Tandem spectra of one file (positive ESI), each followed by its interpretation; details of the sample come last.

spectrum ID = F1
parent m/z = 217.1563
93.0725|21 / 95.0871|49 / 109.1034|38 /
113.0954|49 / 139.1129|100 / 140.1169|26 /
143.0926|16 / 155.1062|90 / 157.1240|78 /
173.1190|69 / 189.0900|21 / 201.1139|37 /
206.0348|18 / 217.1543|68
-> Tentative composition C10H21N2O3+. A better scan would help confirm this. Much of the strong signal is not assigned to this ion. It comes off at 2.8 min.

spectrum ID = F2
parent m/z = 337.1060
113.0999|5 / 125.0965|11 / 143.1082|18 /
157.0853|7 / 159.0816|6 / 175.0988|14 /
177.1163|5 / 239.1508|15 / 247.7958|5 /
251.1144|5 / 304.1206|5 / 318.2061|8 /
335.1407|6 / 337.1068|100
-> By mass alone: 125.0965 C8H13O+. It comes off at 2.6 min.

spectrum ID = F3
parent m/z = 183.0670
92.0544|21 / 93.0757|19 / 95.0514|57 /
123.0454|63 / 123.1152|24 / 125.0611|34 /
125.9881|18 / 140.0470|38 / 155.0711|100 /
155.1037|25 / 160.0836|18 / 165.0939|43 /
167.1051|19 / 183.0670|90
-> Mass differences fit CO to 155.0711, C2H4O2 to 123.0454. It comes off at 2.6 min.

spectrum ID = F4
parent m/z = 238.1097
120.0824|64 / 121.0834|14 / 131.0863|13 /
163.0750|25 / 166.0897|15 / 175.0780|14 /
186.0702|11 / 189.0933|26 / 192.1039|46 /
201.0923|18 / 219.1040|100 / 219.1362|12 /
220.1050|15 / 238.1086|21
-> Mass differences fit CH2O2 to 192.1039. It comes off at 2.7 min.

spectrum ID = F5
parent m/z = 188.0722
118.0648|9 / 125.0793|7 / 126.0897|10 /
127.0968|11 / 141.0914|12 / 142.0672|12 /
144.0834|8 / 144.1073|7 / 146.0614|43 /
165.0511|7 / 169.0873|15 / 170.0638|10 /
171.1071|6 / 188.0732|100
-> Mass differences fit C2H2O to 146.0614, CH2O2 to 142.0672. By mass alone: 127.0968 C5H11N4+, 118.0648 C8H8N+. It comes off at 0.9 min.

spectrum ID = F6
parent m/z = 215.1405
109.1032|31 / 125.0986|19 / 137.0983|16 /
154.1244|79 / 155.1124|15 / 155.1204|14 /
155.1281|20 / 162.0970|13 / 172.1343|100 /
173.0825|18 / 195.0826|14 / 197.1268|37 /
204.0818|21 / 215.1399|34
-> The ion is C10H19N2O3+. A better scan would help confirm this. Much of the strong signal is not assigned to this ion. It comes off at 2.6 min.

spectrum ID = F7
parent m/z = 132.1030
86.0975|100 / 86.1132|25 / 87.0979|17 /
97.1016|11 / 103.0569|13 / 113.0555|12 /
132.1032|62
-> Mass differences fit CH2O2 to 86.0975. It comes off at 2.3 min.

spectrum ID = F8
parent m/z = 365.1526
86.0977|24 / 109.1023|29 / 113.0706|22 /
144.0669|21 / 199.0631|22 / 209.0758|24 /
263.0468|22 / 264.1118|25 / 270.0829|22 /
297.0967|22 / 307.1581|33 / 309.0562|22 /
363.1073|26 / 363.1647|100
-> By mass alone: 113.0706 C5H9N2O+. It comes off at 2.3 min.

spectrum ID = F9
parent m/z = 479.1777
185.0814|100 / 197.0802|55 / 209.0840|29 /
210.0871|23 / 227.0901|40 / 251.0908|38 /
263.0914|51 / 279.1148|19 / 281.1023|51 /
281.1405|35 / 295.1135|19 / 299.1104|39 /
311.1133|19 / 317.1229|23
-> The ion is C20H31O13+. It comes off at 2.1 min.

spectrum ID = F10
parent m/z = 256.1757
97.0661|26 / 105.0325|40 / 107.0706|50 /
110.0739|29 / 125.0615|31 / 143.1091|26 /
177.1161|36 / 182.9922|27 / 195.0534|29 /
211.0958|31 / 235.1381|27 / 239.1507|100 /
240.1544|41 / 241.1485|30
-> The ion is C10H26NO6+. A better scan would help confirm this. Much of the strong signal is not assigned to this ion. It comes off at 1.4 min.

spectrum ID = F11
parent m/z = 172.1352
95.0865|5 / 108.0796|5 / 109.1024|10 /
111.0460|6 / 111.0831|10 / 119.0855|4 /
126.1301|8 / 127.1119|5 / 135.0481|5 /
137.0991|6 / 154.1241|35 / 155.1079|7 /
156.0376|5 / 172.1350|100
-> Mass differences fit NH3 to 155.1079, H2O to 154.1241, CH3NO to 127.1119, CH2O2 to 126.1301. By mass alone: 127.1119 C8H15O+. It comes off at 2.5 min.

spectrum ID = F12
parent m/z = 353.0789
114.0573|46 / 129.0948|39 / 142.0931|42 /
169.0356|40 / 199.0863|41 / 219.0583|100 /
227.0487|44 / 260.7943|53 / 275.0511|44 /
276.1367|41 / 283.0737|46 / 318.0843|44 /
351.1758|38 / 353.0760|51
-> No annotation. It comes off at 0.8 min.

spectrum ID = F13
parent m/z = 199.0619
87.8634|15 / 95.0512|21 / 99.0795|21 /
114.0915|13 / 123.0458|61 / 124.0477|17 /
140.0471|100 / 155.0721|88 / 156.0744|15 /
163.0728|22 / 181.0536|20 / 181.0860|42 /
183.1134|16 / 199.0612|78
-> Mass differences fit CO2 to 155.0721. It comes off at 2.3 min.

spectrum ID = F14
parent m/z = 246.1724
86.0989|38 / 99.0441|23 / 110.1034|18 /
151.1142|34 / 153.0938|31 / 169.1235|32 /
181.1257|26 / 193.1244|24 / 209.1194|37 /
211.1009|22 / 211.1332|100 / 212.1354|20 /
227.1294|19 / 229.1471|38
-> Mass differences fit H2O + NH3 to 211.1332. It comes off at 2.2 min.

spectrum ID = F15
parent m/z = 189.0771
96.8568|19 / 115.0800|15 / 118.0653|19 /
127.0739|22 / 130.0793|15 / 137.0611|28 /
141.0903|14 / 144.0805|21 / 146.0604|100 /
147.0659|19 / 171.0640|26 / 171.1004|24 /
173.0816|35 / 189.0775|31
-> Tentative composition C8H13O5+. This spectrum alone may not be enough to confirm it. It comes off at 1.1 min.

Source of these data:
Sample origin: Homo sapiens
Acquired on: maXis
Preparation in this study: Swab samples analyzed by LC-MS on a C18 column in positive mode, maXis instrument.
Study design: Surface skin metabolomics of surfers sampled at different body sites, plus a surfboard sample. Volunteers were each swabbed at nine body sites. The design allows comparison of body sites.
Material: skin swab, head
Method: C18 column, positive mode, maXis
Study: Surferbiome London
